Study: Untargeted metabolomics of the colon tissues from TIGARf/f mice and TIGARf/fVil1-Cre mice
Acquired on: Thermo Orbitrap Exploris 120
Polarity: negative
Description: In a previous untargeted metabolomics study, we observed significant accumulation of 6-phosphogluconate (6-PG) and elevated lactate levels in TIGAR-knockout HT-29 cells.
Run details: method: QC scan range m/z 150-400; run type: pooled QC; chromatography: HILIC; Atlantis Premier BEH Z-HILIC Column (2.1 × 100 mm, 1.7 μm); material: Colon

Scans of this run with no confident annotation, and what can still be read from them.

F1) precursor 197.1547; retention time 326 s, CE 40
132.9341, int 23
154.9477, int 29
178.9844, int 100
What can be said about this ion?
Tentative composition C12H21O2-. Some main peaks are unassigned, so the spectrum may be mixed. The spectrum may be mixed.

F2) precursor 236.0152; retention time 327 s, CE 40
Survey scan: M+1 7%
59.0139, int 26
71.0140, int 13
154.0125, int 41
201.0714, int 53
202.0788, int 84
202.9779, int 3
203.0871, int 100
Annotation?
No annotation.

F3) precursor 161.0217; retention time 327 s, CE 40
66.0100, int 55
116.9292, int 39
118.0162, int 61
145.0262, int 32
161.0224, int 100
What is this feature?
Likely formula C5H2N6O ([M-H]-, ion C5HN6O-). (p = 0.76) The spectrum may be mixed.

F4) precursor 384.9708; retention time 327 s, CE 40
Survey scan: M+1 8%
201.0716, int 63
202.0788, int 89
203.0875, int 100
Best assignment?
Formula candidates: C16H11Cl2O5S-, score 0.17.

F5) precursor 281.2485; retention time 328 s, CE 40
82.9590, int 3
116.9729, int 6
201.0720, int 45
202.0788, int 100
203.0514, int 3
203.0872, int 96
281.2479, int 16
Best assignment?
The ion is C18H33O2-. Some main peaks are unassigned, so the spectrum may be mixed. The spectrum may be mixed.

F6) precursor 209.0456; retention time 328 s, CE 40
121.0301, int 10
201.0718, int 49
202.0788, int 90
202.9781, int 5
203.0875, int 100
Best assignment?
Tentative composition C10H9O5-. Some main peaks are unassigned, so the spectrum may be mixed. The spectrum may be mixed.

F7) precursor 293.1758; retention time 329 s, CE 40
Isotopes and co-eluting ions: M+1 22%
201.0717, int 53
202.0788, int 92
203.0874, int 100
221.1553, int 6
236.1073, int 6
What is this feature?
Tentative composition C17H25O4-. Some main peaks are unassigned, so the spectrum may be mixed.

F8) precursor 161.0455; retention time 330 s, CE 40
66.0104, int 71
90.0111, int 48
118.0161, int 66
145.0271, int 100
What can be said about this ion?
The ion is C6H9O5-. Another ion of the same compound would help confirm this. The spectrum may be mixed.

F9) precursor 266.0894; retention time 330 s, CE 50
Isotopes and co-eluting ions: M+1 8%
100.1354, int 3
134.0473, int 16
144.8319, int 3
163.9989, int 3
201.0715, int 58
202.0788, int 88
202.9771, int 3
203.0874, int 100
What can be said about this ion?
Tentative composition C10H12N5O4-. Some main peaks are unassigned, so the spectrum may be mixed.

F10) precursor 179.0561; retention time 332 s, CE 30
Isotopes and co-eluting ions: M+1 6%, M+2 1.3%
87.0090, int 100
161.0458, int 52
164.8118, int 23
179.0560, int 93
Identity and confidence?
Likely formula C6H12O6 ([M-H]-, ion C6H11O6-). (p = 0.85).
Peaks:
  179.0560: C6H11O6- (precursor)
  161.0458: C6H9O5- (H2O lost)
  87.0090: C3H3O3- (C3H8O3 lost)
Chance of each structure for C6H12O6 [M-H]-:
  myo-Inositol, OC1C(O)C(O)C(O)C(O)C1O: 34%
  not listed: 66%

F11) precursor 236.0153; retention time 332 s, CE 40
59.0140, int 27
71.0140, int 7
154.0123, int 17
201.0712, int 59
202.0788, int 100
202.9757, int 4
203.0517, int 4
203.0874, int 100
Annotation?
Likely salt cluster ion: C6H6NO4F3Na-. (p = 0.94) The spectrum may be mixed.

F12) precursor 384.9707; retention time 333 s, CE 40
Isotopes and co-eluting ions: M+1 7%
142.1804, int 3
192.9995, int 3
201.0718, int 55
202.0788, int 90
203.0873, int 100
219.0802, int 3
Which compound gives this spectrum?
Formula candidates: C16H11Cl2O5S-, score 0.19.

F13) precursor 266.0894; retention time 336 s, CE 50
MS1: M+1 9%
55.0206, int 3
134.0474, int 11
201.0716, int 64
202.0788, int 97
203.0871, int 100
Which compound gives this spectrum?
Tentative composition C10H12N5O4-. Some main peaks are unassigned, so the spectrum may be mixed.

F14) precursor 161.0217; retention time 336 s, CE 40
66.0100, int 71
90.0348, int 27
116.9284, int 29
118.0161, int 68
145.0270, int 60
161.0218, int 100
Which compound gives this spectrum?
Likely formula C5H2N6O ([M-H]-, ion C5HN6O-). (p = 0.76) The spectrum may be mixed.

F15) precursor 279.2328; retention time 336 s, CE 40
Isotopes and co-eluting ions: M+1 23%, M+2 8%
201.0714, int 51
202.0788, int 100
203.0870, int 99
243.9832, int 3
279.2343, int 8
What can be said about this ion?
Tentative composition C18H31O2-. Some main peaks are unassigned, so the spectrum may be mixed.

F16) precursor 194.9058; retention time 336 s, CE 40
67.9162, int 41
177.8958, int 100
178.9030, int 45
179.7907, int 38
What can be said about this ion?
Reads as inorganic or metal-containing ion. (p = 0.65)

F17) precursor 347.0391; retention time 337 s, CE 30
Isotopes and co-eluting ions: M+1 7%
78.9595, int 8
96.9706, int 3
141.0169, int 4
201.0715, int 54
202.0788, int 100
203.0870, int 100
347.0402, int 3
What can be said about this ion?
The ion is C10H12N4O8P-. This scan alone may not settle the call. Some main peaks are unassigned, so the spectrum may be mixed.

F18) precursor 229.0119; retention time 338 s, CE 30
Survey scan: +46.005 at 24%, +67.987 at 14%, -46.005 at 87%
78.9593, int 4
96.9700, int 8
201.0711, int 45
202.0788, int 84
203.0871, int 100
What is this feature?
The ion is C5H10O8P-. Some main peaks are unassigned, so the spectrum may be mixed.

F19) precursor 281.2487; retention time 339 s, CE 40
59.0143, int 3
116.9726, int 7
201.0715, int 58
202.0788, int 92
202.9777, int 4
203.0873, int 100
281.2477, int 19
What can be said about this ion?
The ion is C18H33O2-. Some main peaks are unassigned, so the spectrum may be mixed. The spectrum may be mixed.

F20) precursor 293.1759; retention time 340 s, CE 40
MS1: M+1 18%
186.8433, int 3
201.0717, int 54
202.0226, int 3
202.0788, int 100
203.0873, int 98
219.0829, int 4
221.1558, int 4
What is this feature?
Tentative composition C17H25O4-. Some main peaks are unassigned, so the spectrum may be mixed.

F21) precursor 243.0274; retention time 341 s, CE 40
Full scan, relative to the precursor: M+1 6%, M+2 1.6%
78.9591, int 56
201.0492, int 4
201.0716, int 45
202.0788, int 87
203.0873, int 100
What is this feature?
Likely formula C6H13O8P ([M-H]-, ion C6H12O8P-). Some main peaks are unassigned, so the spectrum may be mixed.

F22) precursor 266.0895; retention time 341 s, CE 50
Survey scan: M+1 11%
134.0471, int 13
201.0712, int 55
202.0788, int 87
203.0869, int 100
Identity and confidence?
Tentative composition C10H12N5O4-. Some main peaks are unassigned, so the spectrum may be mixed.
